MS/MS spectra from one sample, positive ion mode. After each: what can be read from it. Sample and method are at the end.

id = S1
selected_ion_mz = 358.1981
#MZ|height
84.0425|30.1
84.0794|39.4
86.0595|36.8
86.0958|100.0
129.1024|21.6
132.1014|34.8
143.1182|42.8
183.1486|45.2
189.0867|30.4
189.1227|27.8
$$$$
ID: Tentative composition C16H28N3O6+. A better scan would help confirm this. Estimated probability 0.84. Retention 1.3 min.
Peaks: 86.0595 C4H8NO+; 86.0958 C5H12N+; 129.1024 C6H13N2O+; 132.1014 C6H14NO2+; 143.1182 C7H15N2O+; 183.1486 C10H19N2O+; 189.0867 C7H13N2O4+; 189.1227 C8H17N2O3+

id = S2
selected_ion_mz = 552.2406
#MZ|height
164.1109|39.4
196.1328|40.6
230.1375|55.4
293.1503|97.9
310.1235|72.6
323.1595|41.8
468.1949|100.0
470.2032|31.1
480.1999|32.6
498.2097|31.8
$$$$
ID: Ion C22H38N3O13+, likely [M+H]+ of C22H37N3O13; structure open. A better scan would help confirm this. Estimated probability 0.72. Retention 1.3 min.
Peaks: 196.1328 C11H18NO2+; 230.1375 C11H20NO4+; 293.1503 C15H21N2O4+; 310.1235 C10H20N3O8+; 323.1595 C16H23N2O5+; 480.1999 C22H30N3O9+ (loss of H8O4); 498.2097 C22H32N3O10+ (loss of 3 H2O)

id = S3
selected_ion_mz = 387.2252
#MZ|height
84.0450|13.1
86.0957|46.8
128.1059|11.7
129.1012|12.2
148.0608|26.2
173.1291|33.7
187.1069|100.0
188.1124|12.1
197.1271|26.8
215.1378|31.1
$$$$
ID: Tentative composition C17H31N4O6+. Estimated probability 0.67. Retention 1.3 min.
Peaks: 84.0450 C4H6NO+; 86.0957 C5H12N+; 148.0608 C5H10NO4+; 173.1291 C8H17N2O2+; 187.1069 C8H15N2O3+; 215.1378 C10H19N2O3+

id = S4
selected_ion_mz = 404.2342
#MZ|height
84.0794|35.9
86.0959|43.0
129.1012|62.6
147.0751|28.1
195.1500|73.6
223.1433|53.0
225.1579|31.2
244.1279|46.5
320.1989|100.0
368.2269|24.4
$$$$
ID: By mass alone: 86.0959 C5H12N+. Possible markers: 86.0959 (leucine or isoleucine immonium). Retention 1.3 min.

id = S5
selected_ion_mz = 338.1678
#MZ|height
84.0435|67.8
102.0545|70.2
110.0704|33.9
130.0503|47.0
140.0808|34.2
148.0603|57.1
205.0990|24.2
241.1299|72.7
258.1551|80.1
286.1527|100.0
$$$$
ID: By mass alone: 130.0503 C5H8NO3+, 110.0704 C5H8N3+, 102.0545 C4H8NO2+, 84.0435 C4H6NO+. Possible markers: 110.0704 (histidine immonium), 84.0435 (glutamate or glutamine fragment). Retention 1.3 min.

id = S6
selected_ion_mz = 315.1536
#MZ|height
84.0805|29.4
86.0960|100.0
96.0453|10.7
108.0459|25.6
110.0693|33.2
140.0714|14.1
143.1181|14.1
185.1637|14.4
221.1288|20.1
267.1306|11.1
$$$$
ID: [M+H]+ of C18H22N2OS; best candidate, uncertain: Methopromazine, COc1ccc2c(c1)N(CCCN(C)C)c1ccccc1S2. Class: Benzothiazines. Estimated probability 0.56. Retention 1.3 min.
Ranked candidates for C18H22N2OS [M+H]+: Methopromazine, COc1ccc2c(c1)N(CCCN(C)C)c1ccccc1S2, p=0.56; other, p=0.44
Peaks: 84.0805 C5H10N+; 86.0960 C5H12N+; 96.0453 C5H6NO+; 143.1181 C7H15N2O+

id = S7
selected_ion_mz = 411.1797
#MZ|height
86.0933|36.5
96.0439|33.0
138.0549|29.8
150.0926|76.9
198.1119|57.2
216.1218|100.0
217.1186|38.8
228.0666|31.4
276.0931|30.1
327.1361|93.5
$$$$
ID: Ion C16H31N2O8S+, likely [M+H]+ of C16H30N2O8S; structure open. A better scan would help confirm this. Estimated probability 0.83. Retention 1.4 min.
Ranked candidates for C16H30N2O8S [M+H]+: CSCCC(NC(=O)C(NCC(=O)C(O)C(O)C(O)CO)C(C)C)C(=O)O (in silico), p=0.08; CSCCC(NC(=O)C(NCC1(O)OCC(O)C(O)C1O)C(C)C)C(=O)O (in silico), p=0.03; other, p=0.89
Peaks: 96.0439 C5H6NO+; 138.0549 C7H8NO2+; 198.1119 C10H16NO3+; 216.1218 C10H18NO4+; 217.1186 C9H17N2O4+; 276.0931 C14H16N2O2S+•; 327.1361 C15H23N2O4S+ (loss of CH8O4)

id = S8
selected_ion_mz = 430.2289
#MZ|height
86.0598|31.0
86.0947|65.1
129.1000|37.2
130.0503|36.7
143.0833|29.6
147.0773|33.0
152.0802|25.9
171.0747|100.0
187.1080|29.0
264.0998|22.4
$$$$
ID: Ion C18H32N5O7+, likely [M+H]+ of C18H31N5O7; structure open. A better scan would help confirm this. Estimated probability 0.92. Retention 1.4 min.
Peaks: 86.0598 C4H8NO+; 130.0503 C5H8NO3+; 147.0773 C5H11N2O3+; 171.0747 C5H9N5O2+•; 187.1080 C8H15N2O3+; 264.0998 C14H16O5+•

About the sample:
Source: Cutibacterium acnes
Mass spectrometer: maXis
Material: bacterial culture
Extract: methanol
Medium: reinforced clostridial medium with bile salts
Strain: Propionibacterium acnes HL072PA1
Time: 72 h anaerobic incubation
Method: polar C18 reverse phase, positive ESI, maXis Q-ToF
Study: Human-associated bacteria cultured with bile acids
